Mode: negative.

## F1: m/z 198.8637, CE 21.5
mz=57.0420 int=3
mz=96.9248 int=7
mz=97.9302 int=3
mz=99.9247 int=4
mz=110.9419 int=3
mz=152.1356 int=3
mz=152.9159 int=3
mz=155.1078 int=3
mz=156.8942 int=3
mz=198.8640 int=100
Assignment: Reads as inorganic or metal-containing ion. Estimated probability 0.80. Observed at 10.0 min.

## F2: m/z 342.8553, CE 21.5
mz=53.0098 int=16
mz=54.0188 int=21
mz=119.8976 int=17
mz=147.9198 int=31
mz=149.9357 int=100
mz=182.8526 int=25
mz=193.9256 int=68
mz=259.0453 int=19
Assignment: Reads as inorganic or metal-containing ion. A better scan would help confirm this. Estimated probability 0.78. Observed at 10.0 min.

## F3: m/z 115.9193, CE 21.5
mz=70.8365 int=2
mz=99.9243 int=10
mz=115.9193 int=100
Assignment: Reads as inorganic or metal-containing ion. A better scan would help confirm this. Estimated probability 0.78. Observed at 10.0 min.

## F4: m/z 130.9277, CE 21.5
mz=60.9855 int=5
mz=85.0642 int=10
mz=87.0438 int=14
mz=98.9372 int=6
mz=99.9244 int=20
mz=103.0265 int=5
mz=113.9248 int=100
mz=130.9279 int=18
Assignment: Reads as inorganic or metal-containing ion. Estimated probability 0.80. Observed at 10.0 min.

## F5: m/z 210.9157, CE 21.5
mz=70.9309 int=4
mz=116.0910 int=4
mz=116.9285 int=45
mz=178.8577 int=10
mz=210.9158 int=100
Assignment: Reads as inorganic or metal-containing ion. Estimated probability 0.65. Observed at 10.0 min.

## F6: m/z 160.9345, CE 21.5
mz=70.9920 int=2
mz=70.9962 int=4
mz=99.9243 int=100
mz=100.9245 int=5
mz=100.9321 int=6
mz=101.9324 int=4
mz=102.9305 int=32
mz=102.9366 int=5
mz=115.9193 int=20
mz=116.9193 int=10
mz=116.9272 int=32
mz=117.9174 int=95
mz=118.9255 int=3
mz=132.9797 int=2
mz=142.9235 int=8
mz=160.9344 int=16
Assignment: Reads as inorganic or metal-containing ion. Estimated probability 0.80. The spectrum may be mixed. Observed at 10.0 min.

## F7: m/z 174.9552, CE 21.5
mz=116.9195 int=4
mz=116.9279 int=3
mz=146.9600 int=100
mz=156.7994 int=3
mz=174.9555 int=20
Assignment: Reads as inorganic or metal-containing ion. A better scan would help confirm this. Estimated probability 0.78. Observed at 10.0 min.

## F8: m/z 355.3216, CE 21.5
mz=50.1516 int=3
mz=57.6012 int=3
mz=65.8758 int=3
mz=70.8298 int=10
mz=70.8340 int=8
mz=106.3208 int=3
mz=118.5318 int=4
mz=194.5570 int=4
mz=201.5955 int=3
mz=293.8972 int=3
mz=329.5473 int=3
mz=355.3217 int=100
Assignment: Ion formula C22H43O3-; adduct and structure open. A better scan would help confirm this. Observed at 10.0 min.

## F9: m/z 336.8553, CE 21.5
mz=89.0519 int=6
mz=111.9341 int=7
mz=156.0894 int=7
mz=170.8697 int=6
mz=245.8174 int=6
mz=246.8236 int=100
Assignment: Reads as inorganic or metal-containing ion. Estimated probability 0.65. Observed at 10.0 min.

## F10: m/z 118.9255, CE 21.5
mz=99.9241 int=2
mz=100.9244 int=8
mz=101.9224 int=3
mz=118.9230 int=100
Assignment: Reads as inorganic or metal-containing ion. Estimated probability 0.80. Observed at 10.0 min.

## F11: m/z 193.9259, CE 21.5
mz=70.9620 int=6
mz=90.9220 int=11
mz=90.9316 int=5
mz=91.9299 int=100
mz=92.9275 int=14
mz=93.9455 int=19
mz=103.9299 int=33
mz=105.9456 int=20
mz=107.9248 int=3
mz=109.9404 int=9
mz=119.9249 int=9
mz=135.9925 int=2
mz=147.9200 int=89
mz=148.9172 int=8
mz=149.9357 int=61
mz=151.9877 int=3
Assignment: Reads as inorganic or metal-containing ion. Estimated probability 0.80. Observed at 10.1 min.

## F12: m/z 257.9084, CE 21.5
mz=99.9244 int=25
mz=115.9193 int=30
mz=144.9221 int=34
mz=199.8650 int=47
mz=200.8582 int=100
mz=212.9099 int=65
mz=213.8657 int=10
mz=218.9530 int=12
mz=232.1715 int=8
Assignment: Reads as inorganic or metal-containing ion. Estimated probability 0.80. Observed at 10.1 min.

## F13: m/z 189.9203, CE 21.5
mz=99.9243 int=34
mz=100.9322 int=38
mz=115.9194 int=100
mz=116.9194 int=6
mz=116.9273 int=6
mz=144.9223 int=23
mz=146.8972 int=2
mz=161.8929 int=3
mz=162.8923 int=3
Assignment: Reads as inorganic or metal-containing ion. Estimated probability 0.80. Observed at 10.1 min.

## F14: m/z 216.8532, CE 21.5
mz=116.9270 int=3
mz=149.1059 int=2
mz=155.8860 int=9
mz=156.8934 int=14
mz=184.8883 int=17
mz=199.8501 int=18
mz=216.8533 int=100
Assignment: Reads as inorganic or metal-containing ion. Estimated probability 0.80. Observed at 10.1 min.

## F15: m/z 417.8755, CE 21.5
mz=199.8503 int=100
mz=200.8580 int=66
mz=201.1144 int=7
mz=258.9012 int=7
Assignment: Reads as inorganic or metal-containing ion. Estimated probability 0.80. Observed at 10.1 min.

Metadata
Organism or sample type: Solanum lycopersicum
Mass spectrometer: Thermo Q Exactive Plus Orbitrap
Study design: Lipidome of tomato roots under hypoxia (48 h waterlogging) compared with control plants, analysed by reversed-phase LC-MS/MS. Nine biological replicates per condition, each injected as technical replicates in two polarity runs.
This injection: method: C30 reversed phase, negative mode; material: roots; strain: Moneymaker; treatment: control (no waterlogging); extract: isopropanol/chloroform/methanol lipid extraction
Title: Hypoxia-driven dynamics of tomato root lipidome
